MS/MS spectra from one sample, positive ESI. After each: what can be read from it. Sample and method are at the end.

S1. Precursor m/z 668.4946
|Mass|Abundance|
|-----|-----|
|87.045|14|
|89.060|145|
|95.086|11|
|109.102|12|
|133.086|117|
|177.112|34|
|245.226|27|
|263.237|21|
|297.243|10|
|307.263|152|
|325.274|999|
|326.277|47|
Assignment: Fragments: 307.263 C20H35O2+, 89.060 C4H9O2+. Ion C34H70NO11+, likely [M+NH4]+ of C34H66O11; structure open. tR 3068 s.

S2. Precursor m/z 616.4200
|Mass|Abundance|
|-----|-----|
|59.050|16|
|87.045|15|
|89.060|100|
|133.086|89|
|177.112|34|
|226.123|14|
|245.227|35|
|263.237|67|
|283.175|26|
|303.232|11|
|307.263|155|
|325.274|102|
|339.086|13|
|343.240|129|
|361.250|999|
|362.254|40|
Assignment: Small ions: 133.086 C6H13O3+, 89.060 C4H9O2+. tR 3071 s.

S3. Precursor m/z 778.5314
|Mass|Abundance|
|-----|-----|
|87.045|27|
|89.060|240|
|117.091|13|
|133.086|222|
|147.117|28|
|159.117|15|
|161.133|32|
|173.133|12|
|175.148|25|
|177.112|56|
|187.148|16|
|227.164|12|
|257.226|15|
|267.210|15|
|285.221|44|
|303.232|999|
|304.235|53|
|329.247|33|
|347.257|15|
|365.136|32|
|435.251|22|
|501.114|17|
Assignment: Small ions: 133.086 C6H13O3+, 89.060 C4H9O2+. tR 3071 s.

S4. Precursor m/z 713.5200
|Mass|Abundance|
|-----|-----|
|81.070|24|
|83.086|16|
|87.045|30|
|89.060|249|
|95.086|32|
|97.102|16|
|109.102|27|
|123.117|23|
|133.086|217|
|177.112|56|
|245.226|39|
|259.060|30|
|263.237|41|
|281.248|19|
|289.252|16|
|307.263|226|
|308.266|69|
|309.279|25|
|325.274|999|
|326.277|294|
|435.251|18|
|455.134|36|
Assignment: Tentative composition C40H73O10+. tR 3080 s.

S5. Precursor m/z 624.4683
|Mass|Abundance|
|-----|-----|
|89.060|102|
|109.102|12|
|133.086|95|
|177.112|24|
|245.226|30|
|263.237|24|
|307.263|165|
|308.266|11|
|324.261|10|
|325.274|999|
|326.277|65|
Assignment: Main product ions: 307.263 C20H35O2+, 133.086 C6H13O3+, 89.060 C4H9O2+. Ion C32H66NO10+, likely [M+NH4]+ of C32H62O10; structure open. tR 3093 s.

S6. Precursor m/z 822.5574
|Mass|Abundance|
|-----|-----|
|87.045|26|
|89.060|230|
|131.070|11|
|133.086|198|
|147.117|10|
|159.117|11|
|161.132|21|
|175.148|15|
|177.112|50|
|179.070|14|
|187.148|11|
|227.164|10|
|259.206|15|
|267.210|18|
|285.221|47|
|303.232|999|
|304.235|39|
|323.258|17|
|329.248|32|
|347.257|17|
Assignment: Tentative composition C40H81NNaO14+. Another ion of the same compound would help confirm this. tR 3094 s.

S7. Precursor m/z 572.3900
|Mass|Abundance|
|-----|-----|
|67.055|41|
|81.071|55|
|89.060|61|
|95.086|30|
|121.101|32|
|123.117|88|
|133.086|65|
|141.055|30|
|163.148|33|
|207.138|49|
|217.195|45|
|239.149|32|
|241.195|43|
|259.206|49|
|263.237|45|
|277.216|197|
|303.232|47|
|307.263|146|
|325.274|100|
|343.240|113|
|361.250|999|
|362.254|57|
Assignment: Small ions: 133.086 C6H13O3+, 123.117 C9H15+, 89.060 C4H9O2+. tR 3097 s.

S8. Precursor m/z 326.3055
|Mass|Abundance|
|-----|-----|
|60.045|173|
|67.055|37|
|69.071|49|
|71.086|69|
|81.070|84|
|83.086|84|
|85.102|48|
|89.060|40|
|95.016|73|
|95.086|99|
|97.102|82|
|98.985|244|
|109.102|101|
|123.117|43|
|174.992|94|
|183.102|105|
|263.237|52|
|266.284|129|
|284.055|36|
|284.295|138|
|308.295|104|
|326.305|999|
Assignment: Precursor loses H2O to 308.295, C2H2O to 284.295, C2H4O2 to 266.284. Ion C20H40NO2+, likely [M+H]+ of C20H39NO2; structure open. Confidence 0.72. tR 3112 s.

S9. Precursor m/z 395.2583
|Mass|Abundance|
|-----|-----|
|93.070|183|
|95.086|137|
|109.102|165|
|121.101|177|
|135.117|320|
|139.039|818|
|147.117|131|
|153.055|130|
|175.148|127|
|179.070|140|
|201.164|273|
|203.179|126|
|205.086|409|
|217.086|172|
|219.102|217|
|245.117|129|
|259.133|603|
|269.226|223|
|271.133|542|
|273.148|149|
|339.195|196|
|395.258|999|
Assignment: Precursor loses C4H8 to 339.195. Assigned ions: 259.133 C16H19O3+, 205.086 C12H13O3+, 139.039 C7H7O3+. Tentative composition C26H35O3+. Confidence 0.81. tR 3115 s.

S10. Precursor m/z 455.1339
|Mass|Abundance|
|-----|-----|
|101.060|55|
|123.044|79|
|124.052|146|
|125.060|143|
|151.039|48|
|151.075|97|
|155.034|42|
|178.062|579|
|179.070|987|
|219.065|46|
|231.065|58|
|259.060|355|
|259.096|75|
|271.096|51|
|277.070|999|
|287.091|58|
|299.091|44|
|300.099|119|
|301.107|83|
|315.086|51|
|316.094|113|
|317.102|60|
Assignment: Peaks explained: 179.070 C10H11O3+, 151.075 C9H11O2+, 125.060 C7H9O2+. Ion C24H23O9+, likely [M+H]+ of C24H22O9; structure open. Confidence 0.90. tR 3115 s.

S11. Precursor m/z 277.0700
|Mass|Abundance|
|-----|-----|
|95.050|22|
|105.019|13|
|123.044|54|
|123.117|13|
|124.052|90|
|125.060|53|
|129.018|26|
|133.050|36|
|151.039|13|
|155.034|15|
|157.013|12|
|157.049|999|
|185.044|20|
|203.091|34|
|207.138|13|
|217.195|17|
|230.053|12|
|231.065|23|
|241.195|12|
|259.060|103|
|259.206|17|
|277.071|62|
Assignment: Precursor loses H2O to 259.060. Assigned ions: 157.049 C7H9O4+, 123.044 C7H7O2+. Tentative composition C14H13O6+. Confidence 0.53. tR 3117 s.

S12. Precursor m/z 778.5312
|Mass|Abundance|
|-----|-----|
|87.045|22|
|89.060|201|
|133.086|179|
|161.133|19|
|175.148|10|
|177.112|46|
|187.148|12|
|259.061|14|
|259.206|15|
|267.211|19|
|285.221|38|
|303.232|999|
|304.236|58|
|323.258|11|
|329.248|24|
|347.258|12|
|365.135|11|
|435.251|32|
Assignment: Small ions: 133.086 C6H13O3+, 89.060 C4H9O2+. tR 3120 s.

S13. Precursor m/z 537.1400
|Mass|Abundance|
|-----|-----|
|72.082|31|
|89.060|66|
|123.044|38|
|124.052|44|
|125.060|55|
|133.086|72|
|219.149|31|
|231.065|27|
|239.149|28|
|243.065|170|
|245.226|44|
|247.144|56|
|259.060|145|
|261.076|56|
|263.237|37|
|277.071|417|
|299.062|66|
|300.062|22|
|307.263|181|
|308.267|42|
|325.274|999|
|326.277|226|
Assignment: Assigned ions: 299.062 C9H15O11+, 277.071 C14H13O6+, 259.060 C14H11O5+, 243.065 C14H11O4+, 133.086 C6H13O3+, 89.060 C4H9O2+. Ion C28H25O11+, likely [M+H]+ of C28H24O11; structure open. Some main peaks are unassigned, so the spectrum may be mixed. tR 3127 s.

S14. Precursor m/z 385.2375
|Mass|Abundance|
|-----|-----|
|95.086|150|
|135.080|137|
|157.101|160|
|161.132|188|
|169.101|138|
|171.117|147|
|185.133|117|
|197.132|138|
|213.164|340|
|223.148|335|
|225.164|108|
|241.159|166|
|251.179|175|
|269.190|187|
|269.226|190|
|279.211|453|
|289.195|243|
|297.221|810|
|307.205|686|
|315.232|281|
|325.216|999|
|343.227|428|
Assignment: The ion is C24H33O4+. tR 3135 s.

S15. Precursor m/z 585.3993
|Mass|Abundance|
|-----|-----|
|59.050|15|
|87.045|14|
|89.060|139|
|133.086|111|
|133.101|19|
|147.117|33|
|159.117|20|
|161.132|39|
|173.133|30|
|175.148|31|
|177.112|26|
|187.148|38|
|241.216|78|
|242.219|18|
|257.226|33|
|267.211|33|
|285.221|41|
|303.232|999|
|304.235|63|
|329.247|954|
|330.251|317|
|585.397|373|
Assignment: Tentative composition C30H58NaO9+. Another ion of the same compound would help confirm this. tR 3140 s.

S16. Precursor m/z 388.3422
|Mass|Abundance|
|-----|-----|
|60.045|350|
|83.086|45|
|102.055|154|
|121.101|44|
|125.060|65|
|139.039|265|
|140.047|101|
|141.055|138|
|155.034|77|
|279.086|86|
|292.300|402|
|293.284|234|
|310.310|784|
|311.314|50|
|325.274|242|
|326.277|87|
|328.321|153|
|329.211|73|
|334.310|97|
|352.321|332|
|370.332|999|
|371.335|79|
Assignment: Precursor loses H2O to 370.332, 2 H2O to 352.321, C2H4O2 to 328.321. Fragments: 370.332 C22H44NO3+, 352.321 C22H42NO2+, 325.274 C20H37O3+, 293.284 C20H37O+, 292.300 C20H38N+, 60.045 C2H6NO+. A weak lead: Cer 22:0;O3, C22H45NO4, [M+H]+. Confidence 0.62. tR 3141 s.

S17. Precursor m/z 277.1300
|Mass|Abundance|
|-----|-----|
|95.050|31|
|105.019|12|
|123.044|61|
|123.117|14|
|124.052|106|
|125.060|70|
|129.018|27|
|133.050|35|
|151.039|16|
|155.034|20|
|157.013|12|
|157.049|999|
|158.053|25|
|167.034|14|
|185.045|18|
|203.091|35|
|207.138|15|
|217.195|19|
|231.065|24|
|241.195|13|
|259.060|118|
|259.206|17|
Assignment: Fragments: 157.049 C7H9O4+, 125.060 C7H9O2+. Tentatively Triethyl citrate, CCOC(=O)CC(O)(CC(=O)OCC)C(=O)OCC or a related isomer (C12H20O7, [M+H]+). Confidence 0.58. tR 3144 s.

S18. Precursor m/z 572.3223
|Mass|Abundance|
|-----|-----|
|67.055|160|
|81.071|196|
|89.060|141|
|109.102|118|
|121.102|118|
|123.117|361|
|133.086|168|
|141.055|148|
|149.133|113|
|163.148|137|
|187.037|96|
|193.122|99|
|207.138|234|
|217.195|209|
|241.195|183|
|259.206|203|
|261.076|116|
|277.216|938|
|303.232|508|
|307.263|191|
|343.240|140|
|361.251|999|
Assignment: Main product ions: 303.232 C20H31O2+, 277.216 C18H29O2+, 207.138 C13H19O2+, 123.117 C9H15+. Tentative composition C32H46NO8+. Confidence 0.58. tR 3147 s.

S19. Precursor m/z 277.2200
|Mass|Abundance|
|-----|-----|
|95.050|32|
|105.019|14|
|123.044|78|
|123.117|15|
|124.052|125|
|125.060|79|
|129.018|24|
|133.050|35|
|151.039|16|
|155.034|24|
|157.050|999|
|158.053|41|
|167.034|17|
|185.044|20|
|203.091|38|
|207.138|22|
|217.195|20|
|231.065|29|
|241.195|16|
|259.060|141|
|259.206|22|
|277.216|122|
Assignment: Unassigned. tR 3148 s.

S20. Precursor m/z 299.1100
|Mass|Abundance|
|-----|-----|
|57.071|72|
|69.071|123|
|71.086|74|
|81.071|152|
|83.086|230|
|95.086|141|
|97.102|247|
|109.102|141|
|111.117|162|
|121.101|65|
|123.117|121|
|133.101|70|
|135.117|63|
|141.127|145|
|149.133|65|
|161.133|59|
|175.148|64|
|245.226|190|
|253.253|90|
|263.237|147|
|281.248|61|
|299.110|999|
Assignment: Fragments: 111.117 C8H15+, 97.102 C7H13+, 83.086 C6H11+, 81.071 C6H9+. [M+Na]+ of C12H20O7; best candidate, uncertain: Triethyl citrate, CCOC(=O)CC(O)(CC(=O)OCC)C(=O)OCC. Confidence 0.65. tR 3152 s.
Structure candidates for C12H20O7 [M+Na]+, most likely first: Triethyl citrate, CCOC(=O)CC(O)(CC(=O)OCC)C(=O)OCC (65%) | other (35%)

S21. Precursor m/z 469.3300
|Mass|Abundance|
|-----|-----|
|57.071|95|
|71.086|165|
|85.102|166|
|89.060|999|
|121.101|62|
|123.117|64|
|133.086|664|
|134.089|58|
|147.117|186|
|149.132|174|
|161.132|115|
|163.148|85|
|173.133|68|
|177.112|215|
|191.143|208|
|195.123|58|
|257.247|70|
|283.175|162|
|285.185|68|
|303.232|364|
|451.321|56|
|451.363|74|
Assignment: Small ions: 147.117 C11H15+, 133.086 C6H13O3+, 89.060 C4H9O2+. tR 3157 s.

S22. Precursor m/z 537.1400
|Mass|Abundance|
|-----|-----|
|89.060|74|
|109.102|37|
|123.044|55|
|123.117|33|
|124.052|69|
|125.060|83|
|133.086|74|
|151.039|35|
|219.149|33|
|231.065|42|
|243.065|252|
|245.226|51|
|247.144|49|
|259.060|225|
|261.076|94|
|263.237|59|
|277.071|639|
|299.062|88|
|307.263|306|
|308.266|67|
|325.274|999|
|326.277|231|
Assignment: Ion C28H25O11+, likely [M+H]+ of C28H24O11; structure open. Some main peaks are unassigned, so the spectrum may be mixed. tR 3160 s.

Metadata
Species: Aspergillus nidulans
MS platform: Q Exactive
Preparation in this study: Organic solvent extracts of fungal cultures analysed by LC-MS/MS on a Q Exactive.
Extract: organic solvent extract
Strain: FGSC A4
Genotype: rpdA knockdown
Data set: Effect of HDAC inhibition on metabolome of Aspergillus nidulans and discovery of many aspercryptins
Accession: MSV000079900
